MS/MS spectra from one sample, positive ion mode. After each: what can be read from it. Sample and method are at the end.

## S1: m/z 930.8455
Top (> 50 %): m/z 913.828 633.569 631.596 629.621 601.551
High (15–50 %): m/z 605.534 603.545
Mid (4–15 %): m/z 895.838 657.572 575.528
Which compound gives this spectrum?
Ion formula C59H112NO6+; adduct and structure open. A better scan would help confirm this. tR 28.6 min.

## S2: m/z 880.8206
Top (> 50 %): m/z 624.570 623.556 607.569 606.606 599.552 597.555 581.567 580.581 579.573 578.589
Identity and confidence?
Ion formula probably C55H108NO6+. What was isolated is the M+2 isotope of that ion. tR 28.7 min.

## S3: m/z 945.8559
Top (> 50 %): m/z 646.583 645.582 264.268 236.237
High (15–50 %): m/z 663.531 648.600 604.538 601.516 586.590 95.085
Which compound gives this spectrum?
Ion formula probably C59H113N2O6+. Another ion of the same compound would help confirm this. tR 28.7 min.
Annotated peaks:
  95.085 = C7H11+
  236.237 = C16H30N+
  264.268 = C18H34N+
  586.590 = C40H76NO+
  645.582 = C42H77O4+
  663.531 = C39H71N2O6+

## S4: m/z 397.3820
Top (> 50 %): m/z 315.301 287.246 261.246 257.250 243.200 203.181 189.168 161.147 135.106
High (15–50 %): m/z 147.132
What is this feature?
Ion formula probably C29H49+. A better scan would help confirm this. Some main peaks are unassigned, so the spectrum may be mixed. tR 28.8 min.

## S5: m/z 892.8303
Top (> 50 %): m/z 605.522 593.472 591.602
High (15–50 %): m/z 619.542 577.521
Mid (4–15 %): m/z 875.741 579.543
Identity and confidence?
Ion formula probably C56H110NO6+. Some main peaks are unassigned, so the spectrum may be mixed. tR 28.8 min.

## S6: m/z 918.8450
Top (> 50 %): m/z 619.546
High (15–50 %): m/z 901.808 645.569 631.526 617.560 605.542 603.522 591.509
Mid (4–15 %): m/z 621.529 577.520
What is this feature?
Ion formula C58H112NO6+; adduct and structure open. tR 28.8 min.

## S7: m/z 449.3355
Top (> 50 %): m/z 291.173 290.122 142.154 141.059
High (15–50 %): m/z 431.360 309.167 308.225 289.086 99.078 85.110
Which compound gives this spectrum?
Ion formula probably C26H45N2O4+. A better scan would help confirm this. Some main peaks are unassigned, so the spectrum may be mixed. tR 28.9 min.

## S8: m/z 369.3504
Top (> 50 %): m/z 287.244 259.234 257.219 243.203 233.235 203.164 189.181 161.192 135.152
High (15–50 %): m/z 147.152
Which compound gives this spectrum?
Ion formula probably C27H45+. A better scan would help confirm this. Some main peaks are unassigned, so the spectrum may be mixed. tR 28.9 min.

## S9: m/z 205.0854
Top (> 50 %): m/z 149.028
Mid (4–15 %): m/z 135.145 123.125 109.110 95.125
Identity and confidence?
Likely formula C12H12O3 ([M+H]+, ion C12H13O3+). Some main peaks are unassigned, so the spectrum may be mixed. tR 28.9 min.

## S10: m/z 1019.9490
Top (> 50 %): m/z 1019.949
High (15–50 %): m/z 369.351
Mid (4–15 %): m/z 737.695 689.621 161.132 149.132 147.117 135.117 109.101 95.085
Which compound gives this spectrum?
Likely formula C72H122O2 ([M+H]+, ion C72H123O2+). A better scan would help confirm this. tR 29.0 min.
Annotated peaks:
  95.085 = C7H11+
  109.101 = C8H13+
  135.117 = C10H15+
  147.117 = C11H15+
  149.132 = C11H17+
  161.132 = C12H17+
  369.351 = C27H45+
  689.621 = C48H81O2+
  737.695 = C54H89+
  1019.949 = precursor
Structure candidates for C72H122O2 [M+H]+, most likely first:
  25% CC(C)CCCC(C)C1CCC2C3CC=C4CC(CCCCCCCCC=CCCCCCCCC(=O)OC5CCC6(C)C(=CCC7C6CCC6(C)C(C(C)CCCC(C)C)CCC76)C5)CCC4(C)C3CCC12C
  75% other

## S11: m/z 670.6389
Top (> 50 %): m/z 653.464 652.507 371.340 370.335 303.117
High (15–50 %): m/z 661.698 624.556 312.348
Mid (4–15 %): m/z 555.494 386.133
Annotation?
Ion formula probably C45H82NO2+. What was isolated is the M+2 isotope of that ion. tR 29.0 min.

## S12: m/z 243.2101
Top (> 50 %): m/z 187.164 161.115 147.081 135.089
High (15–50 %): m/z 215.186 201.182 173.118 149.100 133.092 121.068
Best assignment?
Ion formula C18H27+; adduct and structure open. A better scan would help confirm this. Some main peaks are unassigned, so the spectrum may be mixed. tR 29.0 min.

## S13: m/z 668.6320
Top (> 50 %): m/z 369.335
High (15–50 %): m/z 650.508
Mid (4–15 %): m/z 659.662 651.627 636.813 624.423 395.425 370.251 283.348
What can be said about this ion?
Ion formula probably C45H82NO2+. Some main peaks are unassigned, so the spectrum may be mixed. tR 29.1 min.

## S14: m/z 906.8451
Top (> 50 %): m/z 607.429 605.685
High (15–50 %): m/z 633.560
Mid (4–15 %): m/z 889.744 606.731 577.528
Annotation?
Ion formula probably C57H112NO6+. Class: Glycerolipids. tR 29.1 min.

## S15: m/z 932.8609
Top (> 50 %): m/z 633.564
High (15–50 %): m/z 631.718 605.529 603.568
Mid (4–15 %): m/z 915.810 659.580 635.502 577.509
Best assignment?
Ion formula C59H114NO6+; adduct and structure open. tR 29.2 min.

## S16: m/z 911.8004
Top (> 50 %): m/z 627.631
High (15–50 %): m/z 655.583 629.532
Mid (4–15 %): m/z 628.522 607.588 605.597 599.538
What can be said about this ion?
Ion formula C57H108NaO6+; adduct and structure open. A better scan would help confirm this. tR 29.2 min.

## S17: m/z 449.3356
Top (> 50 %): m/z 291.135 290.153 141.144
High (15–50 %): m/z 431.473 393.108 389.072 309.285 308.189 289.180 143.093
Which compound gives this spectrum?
Ion formula probably C26H45N2O4+. A better scan would help confirm this. Some main peaks are unassigned, so the spectrum may be mixed. tR 29.3 min.

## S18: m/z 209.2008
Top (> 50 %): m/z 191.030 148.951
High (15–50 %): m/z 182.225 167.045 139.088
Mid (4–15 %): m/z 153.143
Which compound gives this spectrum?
Ion formula C13H25N2+; adduct and structure open. A better scan would help confirm this. Some main peaks are unassigned, so the spectrum may be mixed. tR 29.7 min.

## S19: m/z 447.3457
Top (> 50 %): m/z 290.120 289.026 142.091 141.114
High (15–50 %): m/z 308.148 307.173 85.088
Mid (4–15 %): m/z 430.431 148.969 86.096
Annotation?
Ion formula probably C28H47O4+. A better scan would help confirm this. Some main peaks are unassigned, so the spectrum may be mixed. tR 29.8 min.

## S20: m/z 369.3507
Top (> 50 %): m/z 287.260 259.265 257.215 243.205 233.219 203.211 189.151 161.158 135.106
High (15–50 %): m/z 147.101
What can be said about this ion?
Ion formula probably C27H45+. A better scan would help confirm this. Some main peaks are unassigned, so the spectrum may be mixed. tR 30.0 min.

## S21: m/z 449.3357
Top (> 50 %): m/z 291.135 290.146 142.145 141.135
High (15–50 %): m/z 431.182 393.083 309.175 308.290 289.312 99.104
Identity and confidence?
Ion formula probably C26H45N2O4+. A better scan would help confirm this. Some main peaks are unassigned, so the spectrum may be mixed. tR 30.0 min.

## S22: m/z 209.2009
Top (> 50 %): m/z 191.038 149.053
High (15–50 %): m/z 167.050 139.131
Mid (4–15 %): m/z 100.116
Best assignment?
Likely siloxane background ion. A better scan would help confirm this. tR 30.3 min.

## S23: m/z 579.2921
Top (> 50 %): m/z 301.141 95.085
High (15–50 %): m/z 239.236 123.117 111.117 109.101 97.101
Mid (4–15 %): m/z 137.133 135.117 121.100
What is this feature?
Ion formula probably C32H44NaO8+. tR 30.3 min.
Annotated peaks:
  95.085 = C7H11+
  97.101 = C7H13+
  109.101 = C8H13+
  111.117 = C8H15+
  121.100 = C9H13+
  123.117 = C9H15+
  135.117 = C10H15+
  137.133 = C10H17+
  239.236 = C16H31O+
  301.141 = C16H22NaO4+

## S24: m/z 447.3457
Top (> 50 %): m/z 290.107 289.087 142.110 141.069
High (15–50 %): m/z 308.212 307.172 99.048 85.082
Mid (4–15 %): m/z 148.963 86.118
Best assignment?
Ion formula probably C28H47O4+. Some main peaks are unassigned, so the spectrum may be mixed. tR 30.5 min.

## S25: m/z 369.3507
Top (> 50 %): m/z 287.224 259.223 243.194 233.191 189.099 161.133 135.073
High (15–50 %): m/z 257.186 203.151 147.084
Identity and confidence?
Ion formula C27H45+; adduct and structure open. A better scan would help confirm this. Some main peaks are unassigned, so the spectrum may be mixed. tR 30.5 min.

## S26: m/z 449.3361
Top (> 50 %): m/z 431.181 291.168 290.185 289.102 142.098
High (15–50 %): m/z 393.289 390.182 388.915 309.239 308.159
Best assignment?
Ion formula probably C26H45N2O4+. A better scan would help confirm this. tR 30.6 min.

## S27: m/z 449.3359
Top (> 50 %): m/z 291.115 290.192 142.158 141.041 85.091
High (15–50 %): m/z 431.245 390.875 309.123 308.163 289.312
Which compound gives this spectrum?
Ion formula probably C26H45N2O4+. A better scan would help confirm this. Some main peaks are unassigned, so the spectrum may be mixed. tR 31.1 min.

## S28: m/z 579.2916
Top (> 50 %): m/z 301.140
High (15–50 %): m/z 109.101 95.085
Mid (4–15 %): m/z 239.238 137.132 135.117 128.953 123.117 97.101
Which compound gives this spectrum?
Ion formula probably C32H44NaO8+. tR 31.2 min.
Annotated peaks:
  95.085 = C7H11+
  97.101 = C7H13+
  109.101 = C8H13+
  123.117 = C9H15+
  135.117 = C10H15+
  137.132 = C10H17+
  239.238 = C16H31O+
  301.140 = C16H22NaO4+

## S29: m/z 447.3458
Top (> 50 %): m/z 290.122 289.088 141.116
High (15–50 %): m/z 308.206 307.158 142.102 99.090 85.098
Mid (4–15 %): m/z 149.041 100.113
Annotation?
Ion formula probably C28H47O4+. Some main peaks are unassigned, so the spectrum may be mixed. tR 31.2 min.

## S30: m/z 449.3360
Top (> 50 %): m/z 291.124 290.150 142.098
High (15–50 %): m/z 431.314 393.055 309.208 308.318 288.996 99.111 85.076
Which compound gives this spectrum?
Ion formula probably C26H45N2O4+. A better scan would help confirm this. tR 31.6 min.

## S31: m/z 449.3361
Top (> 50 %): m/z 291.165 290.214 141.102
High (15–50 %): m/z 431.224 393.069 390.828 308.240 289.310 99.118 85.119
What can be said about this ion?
Ion formula probably C26H45N2O4+. tR 32.0 min.

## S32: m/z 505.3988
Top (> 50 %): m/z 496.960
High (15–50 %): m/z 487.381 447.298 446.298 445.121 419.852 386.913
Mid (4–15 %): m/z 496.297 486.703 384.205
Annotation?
Ion formula probably C30H53N2O4+. A better scan would help confirm this. Some main peaks are unassigned, so the spectrum may be mixed. tR 32.0 min.

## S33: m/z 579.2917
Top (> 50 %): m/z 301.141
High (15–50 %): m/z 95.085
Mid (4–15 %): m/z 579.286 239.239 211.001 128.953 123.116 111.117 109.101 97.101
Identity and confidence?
Ion formula probably C32H44NaO8+. tR 32.0 min.
Annotated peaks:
  95.085 = C7H11+
  97.101 = C7H13+
  109.101 = C8H13+
  111.117 = C8H15+
  123.116 = C9H15+
  301.141 = C16H22NaO4+
  579.286 = precursor

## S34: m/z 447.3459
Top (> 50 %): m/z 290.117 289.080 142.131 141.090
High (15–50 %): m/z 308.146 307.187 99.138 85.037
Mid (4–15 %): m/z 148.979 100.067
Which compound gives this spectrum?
Ion formula probably C28H47O4+. Some main peaks are unassigned, so the spectrum may be mixed. tR 32.0 min.

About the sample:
Organism: Homo sapiens
Study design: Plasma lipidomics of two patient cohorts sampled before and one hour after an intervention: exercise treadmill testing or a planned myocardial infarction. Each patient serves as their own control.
Extract: modified Folch chloroform/methanol
Method: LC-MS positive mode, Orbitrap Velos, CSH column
Material: plasma
Project: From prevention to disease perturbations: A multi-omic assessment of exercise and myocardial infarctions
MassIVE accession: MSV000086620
